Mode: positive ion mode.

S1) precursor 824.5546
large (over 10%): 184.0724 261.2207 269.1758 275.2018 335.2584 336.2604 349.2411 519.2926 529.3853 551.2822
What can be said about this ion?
Unassigned. RT 8.7 min.

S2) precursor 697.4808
large (over 10%): 263.2372 [C18H31O+] 337.2741 [C21H37O3+] 599.5043 [C39H67O4+ (H3PO4 lost)] 600.5068
small (up to 10%): 95.0849 [C7H11+] 109.1026 155.0084 245.2281 338.2786 601.5135
Identity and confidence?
Tentatively the lipid PA 36:4 (C39H69O8P, [M+H]+). RT 8.7 min.

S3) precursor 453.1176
large (over 10%): 139.0387 [C7H7O3+] 147.0435 [C9H7O2+] 151.0380 [C8H7O3+] 289.0726
small (up to 10%): 119.0485 [C8H7O+] 140.0417 153.0178 163.0385 [C9H7O3+] 193.0861 [C11H13O3+] 211.0962
Best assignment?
Tentatively Epigallocatechin 3-O-p-coumarate, O=C(C=Cc1ccc(O)cc1)OC1Cc2c(O)cc(O)cc2OC1c1cc(O)c(O)c(O)c1 or a related isomer (C24H20O9, [M+H]+). Likely class: Flavonoids. RT 4.1 min.
Ranked candidates for C24H20O9 [M+H]+: Epigallocatechin 3-O-p-coumarate, O=C(C=Cc1ccc(O)cc1)OC1Cc2c(O)cc(O)cc2OC1c1cc(O)c(O)c(O)c1 (0.38); none of these (0.62)

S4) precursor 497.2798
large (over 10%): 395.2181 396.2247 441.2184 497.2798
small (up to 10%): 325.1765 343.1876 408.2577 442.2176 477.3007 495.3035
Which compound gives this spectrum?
Composition C28H43NaO4P+; not identified further. This ion alone may not settle the call. RT 8.2 min.

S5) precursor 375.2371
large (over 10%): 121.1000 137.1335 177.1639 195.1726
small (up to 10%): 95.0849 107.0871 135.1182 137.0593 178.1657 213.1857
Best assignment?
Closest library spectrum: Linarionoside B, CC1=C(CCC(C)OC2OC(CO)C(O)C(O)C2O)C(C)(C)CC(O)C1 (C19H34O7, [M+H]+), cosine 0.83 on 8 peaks; too weak to name it. Precursor loses C6H12O6 to 195.1726. Fragments with one fitting formula: 95.0849 C7H11+. RT 3.9 min.

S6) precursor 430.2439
large (over 10%): 123.1173 [C9H15+] 159.0641 [C7H11O4+ from *CCOC(=O)CCC(=O)OC] 216.1218 [C10H18NO4+] 303.0494
small (up to 10%): 102.0921 115.0372 139.0392 [C7H7O3+] 217.1258 242.1441 430.2437 [precursor]
Best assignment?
Likely COC(=O)CCC(=O)OCCN1C(C)(C)CC(OC(=O)CCC(=O)OC)CC1(C)C (C21H35NO8, [M+H]+). RT 3.9 min.
Ranked candidates for C21H35NO8 [M+H]+: COC(=O)CCC(=O)OCCN1C(C)(C)CC(OC(=O)CCC(=O)OC)CC1(C)C (0.77); none of these (0.23)

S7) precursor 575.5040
large (over 10%): 81.0702 [C6H9+] 95.0847 [C7H11+] 109.0977 263.2383 575.5045 [precursor]
small (up to 10%): 93.0721 123.1165 [C9H15+] 135.1168 [C10H15+] 137.1320 [C10H17+] 239.2339
What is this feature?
Tentative composition C37H67O4+. RT 8.3 min.

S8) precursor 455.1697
large (over 10%): 139.0384 [C7H7O3+] 140.0418 163.0366 289.0698 [C15H13O6+ (C10H14O2 lost)]
small (up to 10%): 141.0426 147.0447 [C9H7O2+] 151.0392 [C8H7O3+] 179.0635 205.0512 219.0180
What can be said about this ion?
Tentative composition C25H27O8+. RT 4.7 min.

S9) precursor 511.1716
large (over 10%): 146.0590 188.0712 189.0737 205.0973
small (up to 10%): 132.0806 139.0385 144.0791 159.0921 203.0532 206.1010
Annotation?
Formula candidates: C21H32N2NaO9S+ (score 0.12, explains 95%). RT 0.9 min.

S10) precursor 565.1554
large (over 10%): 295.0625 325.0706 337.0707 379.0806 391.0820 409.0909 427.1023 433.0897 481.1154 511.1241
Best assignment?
Composition C26H29O14+; not identified further. RT 3.4 min.

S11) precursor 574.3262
large (over 10%): 95.0846 [C7H11+] 239.2363 [C16H31O+] 240.2396 257.2471 [C16H33O2+] 297.2025 313.2743 [C19H37O3+] 314.2783 331.2842 [C19H39O4+] 353.2655
small (up to 10%): 109.1034
Annotation?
Tentatively the lipid SQMG 16:0 (C25H48O11S, [M+NH4]+). RT 6.9 min.

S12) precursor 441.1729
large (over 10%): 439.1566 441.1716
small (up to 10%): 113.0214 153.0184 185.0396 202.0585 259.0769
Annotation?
Composition C19H30NaO10+; not identified further. A better scan would help confirm this. RT 2.9 min.

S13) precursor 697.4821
large (over 10%): 263.2377 [C18H31O+] 337.2740 [C21H37O3+] 599.5046 [C39H67O4+ (H3PO4 lost)] 600.5093
small (up to 10%): 95.0849 [C7H11+] 109.1006 [C8H13+] 155.0099 [C3H8O5P+] 184.0721 561.4893 [C36H65O4+ (C3H5O4P lost)] 601.5152
Best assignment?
Tentatively the lipid PA 36:4 (C39H69O8P, [M+H]+). RT 7.6 min.

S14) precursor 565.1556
large (over 10%): 325.0696 [C18H13O6+] 337.0704 [C19H13O6+] 379.0815 391.0812 409.0917 410.0949 427.1027 [C22H19O9+ (C4H10O5 lost)] 481.1127 [C25H21O10+ (CH8O4 lost)] 511.1230 [C26H23O11+ (3 H2O lost)] 529.1323 [C26H25O12+ (2 H2O lost)]
What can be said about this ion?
Composition C26H29O14+; not identified further. RT 3.5 min.

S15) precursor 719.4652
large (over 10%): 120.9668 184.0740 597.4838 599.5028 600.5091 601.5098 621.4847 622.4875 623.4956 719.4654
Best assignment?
Precursor loses H3PO4 to 621.4847. RT 8.6 min.

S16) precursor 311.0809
large (over 10%): 92.0495 [C6H6N+ from *c1ccc(N)cc1] 108.0440 [C6H6NO+] 154.0609 [C6H8N3O2+ from *Nc1cc(OC)nc(OC)n1] 156.0110 [C6H6NO2S+ from *S(=O)(=O)c1ccc(N)cc1] 156.0766 [C6H10N3O2+ from *Nc1cc(OC)nc(OC)n1] 245.1030 [C12H13N4O2+ (H2O2S lost)] 311.0808 [precursor]
small (up to 10%): 155.0685 173.0582 218.0228 [C6H8N3O4S+ from *S(=O)(=O)Nc1cc(OC)nc(OC)n1]
Best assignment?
Likely Sulfadimethoxine, COc1cc(NS(=O)(=O)c2ccc(N)cc2)nc(OC)n1 (C12H14N4O4S, [M+H]+). Likely class: Benzene and substituted derivatives. RT 4.4 min.
Ranked candidates for C12H14N4O4S [M+H]+: Sulfadimethoxine, COc1cc(NS(=O)(=O)c2ccc(N)cc2)nc(OC)n1 (0.79); sulphamoprine, COc1cc(OC)nc(NS(=O)(=O)c2ccc(N)cc2)n1 (0.09); Sulfadoxine, COc1ncnc(NS(=O)(=O)c2ccc(N)cc2)c1OC (0.05); none of these (0.07)

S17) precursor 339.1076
large (over 10%): 119.0491 [C8H7O+] 139.0379 [C7H7O3+] 147.0442 [C9H7O2+ (C7H12O6 lost)] 148.0469
small (up to 10%): 131.0041 215.0254
Annotation?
Tentatively 4-P-Coumaroylquinic acid, O=C(C=Cc1ccc(O)cc1)OC1C(O)CC(O)(C(=O)O)CC1O or a related isomer (C16H18O8, [M+H]+). RT 1.4 min.
Ranked candidates for C16H18O8 [M+H]+: O=C(C=Cc1ccc(O)cc1)OC1CC(O)(C(=O)O)CC(O)C1O (0.30); 4-P-Coumaroylquinic acid, O=C(C=Cc1ccc(O)cc1)OC1C(O)CC(O)(C(=O)O)CC1O (0.12); none of these (0.58)

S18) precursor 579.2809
large (over 10%): 353.2664 354.2699 579.2811 [precursor]
small (up to 10%): 149.0223 [C8H5O3+] 230.9934 [C6H8NaO6S+] 249.0032 313.2734 [C19H37O3+] 314.2777 341.0509 [C9H18NaO10S+] 395.2798
Annotation?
Likely the lipid SQMG 16:0 (C25H48O11S, [M+Na]+). RT 6.9 min.

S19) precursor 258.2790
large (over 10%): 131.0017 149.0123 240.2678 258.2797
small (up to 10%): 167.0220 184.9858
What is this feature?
C16H36NO+; most likely C16H35NO as [M+H]+. No structure assigned. RT 6.8 min.

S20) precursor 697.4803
large (over 10%): 184.0736 [C9H12O4+•] 263.2364 [C18H31O+] 337.2738 [C21H37O3+] 599.5043 [C39H67O4+ (H3PO4 lost)] 600.5067
small (up to 10%): 123.1182 245.2260 [C18H29+] 519.2621 601.5073 695.4325
Best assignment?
Tentatively the lipid PA 36:4 (C39H69O8P, [M+H]+). RT 8.2 min.

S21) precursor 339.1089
large (over 10%): 119.0490 [C8H7O+] 139.0380 [C7H7O3+] 147.0438 [C9H7O2+ (C7H12O6 lost)] 148.0475
small (up to 10%): 147.0041 179.0334 [C9H7O4+ (C7H12O4 lost)]
Best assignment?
Tentatively 4-P-Coumaroylquinic acid, O=C(C=Cc1ccc(O)cc1)OC1C(O)CC(O)(C(=O)O)CC1O or a related isomer (C16H18O8, [M+H]+). RT 1.3 min.
Ranked candidates for C16H18O8 [M+H]+: O=C(C=Cc1ccc(O)cc1)OC1CC(O)(C(=O)O)CC(O)C1O (0.30); 4-P-Coumaroylquinic acid, O=C(C=Cc1ccc(O)cc1)OC1C(O)CC(O)(C(=O)O)CC1O (0.12); none of these (0.58)

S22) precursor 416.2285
large (over 10%): 102.0927 123.1152 139.0353 145.0504 159.0651 [C7H11O4+] 201.0530 202.1065 [C9H16NO4+] 216.1228 [C10H18NO4+] 217.1263 416.2297 [precursor]
What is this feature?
C20H34NO8+; most likely C20H33NO8 as [M+H]+. No structure assigned. A better scan would help confirm this. RT 3.4 min.

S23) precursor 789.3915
large (over 10%): 85.0296 129.0535 [C6H9O3+] 145.0493 [C6H9O4+] 147.0655 [C6H11O4+] 309.1175 [C12H21O9+] 319.2269 [C20H31O3+] 411.2545 429.2596 465.2873 466.2846
Which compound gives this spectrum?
Likely Dulcoside a, C=C1CC23CCC4C(C)(C(=O)OC5OC(CO)C(O)C(O)C5O)CCCC4(C)C2CCC1(OC1OC(CO)C(O)C(O)C1OC1OC(C)C(O)C(O)C1O)C3 or a close isomer (C38H60O17, [M+H]+). Likely class: Prenol lipids. RT 5.0 min.
Ranked candidates for C38H60O17 [M+H]+: Dulcoside a, C=C1CC23CCC4C(C)(C(=O)OC5OC(CO)C(O)C(O)C5O)CCCC4(C)C2CCC1(OC1OC(CO)C(O)C(O)C1OC1OC(C)C(O)C(O)C1O)C3 (0.39); C=C1CC23CCC4C(C)(C(=O)O)CCCC4(C)C2CCC1(OC1OC(CO)C(O)C(OC2OC(CO)C(O)C(O)C2O)C1OC1OC(C)C(O)C(O)C1O)C3 (0.07); none of these (0.54)

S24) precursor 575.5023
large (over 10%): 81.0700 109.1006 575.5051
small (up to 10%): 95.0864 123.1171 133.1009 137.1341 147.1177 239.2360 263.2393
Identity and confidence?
Fragments with one fitting formula: 133.1009 C10H13+, 123.1171 C9H15+, 109.1006 C8H13+, 81.0700 C6H9+. RT 8.5 min.

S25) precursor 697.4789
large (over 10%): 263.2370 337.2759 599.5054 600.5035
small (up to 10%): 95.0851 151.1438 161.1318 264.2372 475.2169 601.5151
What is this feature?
Fragments with one fitting formula: 161.1318 C12H17+, 95.0851 C7H11+. RT 7.1 min.

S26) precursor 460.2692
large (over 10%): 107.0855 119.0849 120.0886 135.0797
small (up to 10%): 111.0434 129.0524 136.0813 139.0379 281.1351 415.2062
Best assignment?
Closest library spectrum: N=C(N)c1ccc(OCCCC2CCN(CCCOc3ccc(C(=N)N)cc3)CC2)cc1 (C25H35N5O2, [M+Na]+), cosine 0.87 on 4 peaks; too weak to name it. Fragments with one fitting formula: 119.0849 C9H11+, 107.0855 C8H11+. RT 6.3 min.

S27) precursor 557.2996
large (over 10%): 109.1004 [C8H13+] 239.2362 [C16H31O+] 257.2460 [C16H33O2+] 313.2730 [C19H37O3+] 314.2791
small (up to 10%): 81.0704 [C6H9+] 95.0857 [C7H11+] 190.9988 240.2395 331.2858
What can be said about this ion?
Tentatively the lipid SQMG 16:0 (C25H48O11S, [M+H]+). RT 6.8 min.

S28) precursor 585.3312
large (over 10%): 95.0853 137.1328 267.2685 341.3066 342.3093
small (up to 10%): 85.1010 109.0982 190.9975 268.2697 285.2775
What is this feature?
Tentative composition C27H53O11S+. RT 7.6 min.

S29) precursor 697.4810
large (over 10%): 263.2379 337.2748 599.5037 [C39H67O4+ (H3PO4 lost)] 600.5061
small (up to 10%): 95.0843 109.1013 [C8H13+] 155.0106 [C3H8O5P+] 245.2263 [C18H29+] 338.2752 601.5089
What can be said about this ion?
C39H70O8P+; most likely C39H69O8P as [M+H]+. No structure assigned. A better scan would help confirm this. RT 8.2 min.

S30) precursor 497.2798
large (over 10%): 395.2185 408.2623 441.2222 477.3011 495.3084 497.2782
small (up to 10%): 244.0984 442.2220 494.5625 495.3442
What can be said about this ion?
Composition C28H43NaO4P+; not identified further. This ion alone may not settle the call. RT 8.3 min.

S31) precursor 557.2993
large (over 10%): 239.2367 [C16H31O+] 240.2406 257.2476 [C16H33O2+] 313.2737 [C19H37O3+] 314.2768
small (up to 10%): 85.1015 [C6H13+] 95.0856 [C7H11+] 109.1007 [C8H13+] 123.1167 [C9H15+] 331.2844 [C19H39O4+]
What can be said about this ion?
Tentatively the lipid SQMG 16:0 (C25H48O11S, [M+H]+). RT 6.9 min.

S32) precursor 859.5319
large (over 10%): 263.2374 [C18H31O+] 283.0200 [C8H12O9P+] 599.5033 [C39H67O4+] 600.5072 601.5106
small (up to 10%): 109.1009 184.0700 337.2735 [C21H37O3+] 599.4066 856.5059
What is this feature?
Tentatively the lipid PI 36:4 (C45H79O13P, [M+H]+). RT 7.9 min.

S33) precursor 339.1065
large (over 10%): 119.0468 139.0405 147.0444 [C9H7O2+ (C7H12O6 lost)]
small (up to 10%): 148.0469 149.0527
Which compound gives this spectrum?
Tentatively O=C(C=Cc1ccc(O)cc1)OC1CC(O)(C(=O)O)CC(O)C1O or a related isomer (C16H18O8, [M+H]+). RT 1.4 min.
Ranked candidates for C16H18O8 [M+H]+: O=C(C=Cc1ccc(O)cc1)OC1CC(O)(C(=O)O)CC(O)C1O (0.32); 4-P-Coumaroylquinic acid, O=C(C=Cc1ccc(O)cc1)OC1C(O)CC(O)(C(=O)O)CC1O (0.10); O=C(C=Cc1ccc(O)cc1)OC(=O)C1(O)CC(O)C(O)C(O)C1 (0.04); none of these (0.54)

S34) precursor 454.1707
large (over 10%): 120.0806 [C8H10N+] 121.0822 166.0854 [C9H12NO2+]
small (up to 10%): 127.0405 139.0392 [C7H7O3+] 149.0597 [C9H9O2+] 163.0374 167.0863 217.0546 275.1103
Which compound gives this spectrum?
Tentative composition C21H28NO10+. This ion alone may not settle the call. RT 0.5 min.

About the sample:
Source given for the study: food metagenome
Mass spectrometer: maXis
Food category: beverage_nonalcoholic
Setting: liquid
Material: beverage
Method: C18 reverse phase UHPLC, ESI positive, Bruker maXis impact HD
Extract: ethanol-water (9:1)
Data set: GFOP - Food - Beverage - Data set 1
MassIVE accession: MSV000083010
